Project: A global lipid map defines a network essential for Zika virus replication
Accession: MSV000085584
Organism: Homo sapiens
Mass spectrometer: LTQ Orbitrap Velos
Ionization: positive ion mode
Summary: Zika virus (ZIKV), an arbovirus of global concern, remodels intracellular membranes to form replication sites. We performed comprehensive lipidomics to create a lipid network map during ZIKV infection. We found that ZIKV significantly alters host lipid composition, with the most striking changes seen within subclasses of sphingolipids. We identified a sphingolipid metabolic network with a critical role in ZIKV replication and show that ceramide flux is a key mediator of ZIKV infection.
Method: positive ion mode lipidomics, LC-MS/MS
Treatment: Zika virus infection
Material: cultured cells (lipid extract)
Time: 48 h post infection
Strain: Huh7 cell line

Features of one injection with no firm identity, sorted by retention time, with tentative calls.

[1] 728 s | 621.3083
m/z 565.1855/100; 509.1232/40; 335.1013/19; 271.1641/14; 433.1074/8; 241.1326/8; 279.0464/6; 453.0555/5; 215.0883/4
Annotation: Ion formula C33H51O7P2+; adduct and structure open. A better scan would help confirm this. Some main peaks are unassigned, so the spectrum may be mixed.

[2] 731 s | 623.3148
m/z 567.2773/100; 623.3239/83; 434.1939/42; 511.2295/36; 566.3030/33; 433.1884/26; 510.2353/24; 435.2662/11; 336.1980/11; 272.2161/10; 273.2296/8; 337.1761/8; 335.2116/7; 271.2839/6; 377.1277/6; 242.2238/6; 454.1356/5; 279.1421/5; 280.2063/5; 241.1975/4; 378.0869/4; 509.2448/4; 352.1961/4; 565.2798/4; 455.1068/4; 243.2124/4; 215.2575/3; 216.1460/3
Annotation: Tentative composition C33H51O7P2+. The selected precursor is its M+2 isotope peak.

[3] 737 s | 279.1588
m/z 149.0234/100 (C8H5O3+); 223.0520/65; 215.1432/7 (C15H19O+ (loss of CH2O2 + H2O)); 262.1804/5; 159.0799/5 (C11H11O+); 197.1328/4 (C15H17+ (loss of CH6O4)); 205.0407/4
Annotation: Tentatively Dibutyl phthalate, CCCCOC(=O)c1ccccc1C(=O)OCCCC or a related isomer (C16H22O4, [M+H]+). Class: Benzene and substituted derivatives.
Possible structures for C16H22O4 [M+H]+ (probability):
  60% Dibutyl phthalate, CCCCOC(=O)c1ccccc1C(=O)OCCCC
  9% Diisobutyl phthalate, CC(C)COC(=O)c1ccccc1C(=O)OCC(C)C
  4% Octyl hydrogen phthalate, CCCCCCCCOC(=O)c1ccccc1C(=O)O
  27% something else

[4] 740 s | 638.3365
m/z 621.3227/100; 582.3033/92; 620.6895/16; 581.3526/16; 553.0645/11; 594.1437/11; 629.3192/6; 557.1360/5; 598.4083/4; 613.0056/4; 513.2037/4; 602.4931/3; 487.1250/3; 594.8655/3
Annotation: Tentative composition C33H54NO7P2+. Another ion of the same compound would help confirm this. Some main peaks are unassigned, so the spectrum may be mixed.

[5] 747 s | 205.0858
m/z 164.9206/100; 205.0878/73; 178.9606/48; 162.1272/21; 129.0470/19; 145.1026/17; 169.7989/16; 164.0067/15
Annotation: Reads as inorganic or metal-containing ion. A better scan would help confirm this.

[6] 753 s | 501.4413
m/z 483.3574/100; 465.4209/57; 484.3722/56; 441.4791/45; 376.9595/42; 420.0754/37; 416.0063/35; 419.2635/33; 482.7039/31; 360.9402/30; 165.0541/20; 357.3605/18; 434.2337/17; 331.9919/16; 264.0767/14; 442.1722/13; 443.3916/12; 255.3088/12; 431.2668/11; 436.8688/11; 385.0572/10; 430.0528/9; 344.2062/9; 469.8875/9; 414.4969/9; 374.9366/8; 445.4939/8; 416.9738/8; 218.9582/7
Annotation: Ion formula C32H57N2O2+; adduct and structure open. Another ion of the same compound would help confirm this. Some main peaks are unassigned, so the spectrum may be mixed.

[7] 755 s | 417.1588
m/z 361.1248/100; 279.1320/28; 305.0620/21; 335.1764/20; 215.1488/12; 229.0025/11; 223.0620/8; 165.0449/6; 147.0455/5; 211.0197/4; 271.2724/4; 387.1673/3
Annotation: Tentative composition C19H31O6P2+. A better scan would help confirm this. Some main peaks are unassigned, so the spectrum may be mixed.

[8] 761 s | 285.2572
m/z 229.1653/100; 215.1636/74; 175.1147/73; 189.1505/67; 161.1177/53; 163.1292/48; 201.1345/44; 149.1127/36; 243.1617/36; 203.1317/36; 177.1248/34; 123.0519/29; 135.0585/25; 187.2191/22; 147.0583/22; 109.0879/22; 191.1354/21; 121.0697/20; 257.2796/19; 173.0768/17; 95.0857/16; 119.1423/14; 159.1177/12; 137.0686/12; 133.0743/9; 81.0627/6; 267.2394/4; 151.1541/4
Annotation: Ion formula C21H33+; adduct and structure open. A better scan would help confirm this. Some main peaks are unassigned, so the spectrum may be mixed.

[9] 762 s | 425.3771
m/z 407.3654/100 (C30H47+ (loss of H2O)); 217.2054/20; 231.2133/20; 285.2588/16 (C21H33+); 191.1718/14; 229.1971/13; 257.2133/12; 177.1786/12; 195.1552/10; 187.1581/9; 329.2790/9; 215.1852/9; 203.1654/9; 355.2807/8; 189.1416/8; 201.1419/8; 149.0952/7 (C10H13O+); 259.2820/7; 163.1263/7; 283.2346/7; 271.2412/7 (C20H31+); 315.3178/7; 109.0967/7; 383.2910/6; 301.2712/6; 369.3441/6; 339.2812/5; 121.0815/5; 175.1476/5 (C13H19+); 159.0968/5; 269.1952/5; 127.0960/5; 245.2280/5; 135.0773/4; 287.3493/4; 243.3030/4
Annotation: Likely formula C30H48O ([M+H]+, ion C30H49O+).
Possible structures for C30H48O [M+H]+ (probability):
  34% Lanosta-7,9(11),24-trien-3-ol, CC(C)=CCCC(C)C1CCC2(C)C3=CCC4C(C)(CCC(O)C4(C)C)C3=CCC12C
  18% CC1(C)CCC2(C)CCC3(C)C(=CC=C4C5(C)CCC(O)C(C)(C)C5CCC43C)C2C1
  48% something else

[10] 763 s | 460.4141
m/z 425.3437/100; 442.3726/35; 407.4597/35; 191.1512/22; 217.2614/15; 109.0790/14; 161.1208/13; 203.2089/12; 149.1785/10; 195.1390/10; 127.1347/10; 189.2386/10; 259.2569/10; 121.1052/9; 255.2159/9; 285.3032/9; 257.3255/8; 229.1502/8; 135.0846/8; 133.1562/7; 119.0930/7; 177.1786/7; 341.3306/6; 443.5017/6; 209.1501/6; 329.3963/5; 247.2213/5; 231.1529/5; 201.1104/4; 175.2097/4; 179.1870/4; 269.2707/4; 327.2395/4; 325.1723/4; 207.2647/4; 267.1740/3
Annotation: Tentative composition C30H54NO2+. Some main peaks are unassigned, so the spectrum may be mixed.

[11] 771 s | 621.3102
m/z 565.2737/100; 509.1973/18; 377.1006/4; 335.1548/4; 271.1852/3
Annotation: Tentative composition C33H51O7P2+. A better scan would help confirm this. Some main peaks are unassigned, so the spectrum may be mixed.

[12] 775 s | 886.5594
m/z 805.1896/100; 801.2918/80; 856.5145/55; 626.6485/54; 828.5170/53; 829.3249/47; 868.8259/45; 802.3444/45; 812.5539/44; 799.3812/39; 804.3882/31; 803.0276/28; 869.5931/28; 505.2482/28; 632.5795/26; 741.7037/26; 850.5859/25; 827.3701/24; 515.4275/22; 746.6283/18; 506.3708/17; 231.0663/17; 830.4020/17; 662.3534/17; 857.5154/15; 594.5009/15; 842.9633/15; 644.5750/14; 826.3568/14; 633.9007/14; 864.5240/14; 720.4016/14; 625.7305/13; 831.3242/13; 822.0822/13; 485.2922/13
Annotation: Tentative composition C50H81NO10P+. Another ion of the same compound would help confirm this. Some main peaks are unassigned, so the spectrum may be mixed.

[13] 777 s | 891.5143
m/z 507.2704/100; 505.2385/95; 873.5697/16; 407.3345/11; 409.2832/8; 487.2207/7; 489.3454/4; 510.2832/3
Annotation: Tentative composition C50H77NaO10P+. A better scan would help confirm this.

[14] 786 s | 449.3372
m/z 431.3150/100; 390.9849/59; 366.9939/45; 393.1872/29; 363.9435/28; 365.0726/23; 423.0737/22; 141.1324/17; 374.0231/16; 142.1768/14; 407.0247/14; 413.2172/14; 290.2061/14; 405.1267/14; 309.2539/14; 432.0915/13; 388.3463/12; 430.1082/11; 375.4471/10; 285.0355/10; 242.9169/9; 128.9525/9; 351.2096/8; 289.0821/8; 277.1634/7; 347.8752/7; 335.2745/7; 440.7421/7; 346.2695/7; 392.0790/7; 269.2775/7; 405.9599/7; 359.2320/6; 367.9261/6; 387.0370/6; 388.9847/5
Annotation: Tentative composition C26H45N2O4+. A better scan would help confirm this. Some main peaks are unassigned, so the spectrum may be mixed.

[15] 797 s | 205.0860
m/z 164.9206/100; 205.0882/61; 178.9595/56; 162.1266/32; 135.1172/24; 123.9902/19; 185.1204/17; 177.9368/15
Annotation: Reads as inorganic or metal-containing ion. A better scan would help confirm this.

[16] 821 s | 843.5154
m/z 505.2324/100 (C25H39NaO7P+); 339.2891/90 (C21H39O3+); 407.2554/79; 385.2738/66 (C25H37O3+); 459.2483/54 (C21H41NaO7P+); 120.9660/45; 195.0029/11 (C3H9NaO6P+); 361.2715/10 (C21H38NaO3+); 487.2171/7; 283.0184/6 (C6H13NaO9P+); 507.2480/5 (C25H41NaO7P+); 425.2653/4
Annotation: Tentative composition C46H77NaO10P+.
